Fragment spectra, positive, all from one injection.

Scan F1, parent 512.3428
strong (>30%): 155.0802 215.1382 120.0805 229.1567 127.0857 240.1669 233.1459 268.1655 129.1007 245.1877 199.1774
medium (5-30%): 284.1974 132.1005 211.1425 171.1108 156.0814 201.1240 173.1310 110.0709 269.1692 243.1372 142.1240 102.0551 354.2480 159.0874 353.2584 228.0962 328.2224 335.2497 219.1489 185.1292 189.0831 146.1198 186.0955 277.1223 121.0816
Fragments with one fitting formula: 120.0805 C8H10N+, 102.0551 C4H8NO2+. Possible markers: 120.0805 (phenylalanine immonium). No confident formula. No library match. RT 255 s.

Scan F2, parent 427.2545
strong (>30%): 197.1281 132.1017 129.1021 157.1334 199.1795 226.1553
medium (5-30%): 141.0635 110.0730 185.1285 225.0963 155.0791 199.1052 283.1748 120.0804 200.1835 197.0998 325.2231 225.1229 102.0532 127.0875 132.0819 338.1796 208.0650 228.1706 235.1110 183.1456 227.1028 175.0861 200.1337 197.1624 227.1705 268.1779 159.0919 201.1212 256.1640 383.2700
Fragments with one fitting formula: 157.1334 C8H17N2O+, 120.0804 C8H10N+. Possible markers: 120.0804 (phenylalanine immonium). No confident formula. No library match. RT 249 s.

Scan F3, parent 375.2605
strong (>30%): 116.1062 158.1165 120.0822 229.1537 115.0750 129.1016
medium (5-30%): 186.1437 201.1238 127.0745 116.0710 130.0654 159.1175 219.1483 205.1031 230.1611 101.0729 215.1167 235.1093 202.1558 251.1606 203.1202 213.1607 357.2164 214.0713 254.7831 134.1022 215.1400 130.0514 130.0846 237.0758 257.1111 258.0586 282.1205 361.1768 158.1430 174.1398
Fragments with one fitting formula: 130.0654 C9H8N+, 116.0710 C5H10NO2+. Possible markers: 130.0654 (indole methylene). No confident formula. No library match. RT 249 s.

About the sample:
Organism: Homo sapiens
MS platform: maXis
Sample metadata: clinical group: cystic fibrosis; treatment: uncultured sputum; material: cystic fibrosis sputum
Dataset: WinCF pH Experiment Dec 2015
Keywords: Cystic Fibrosis
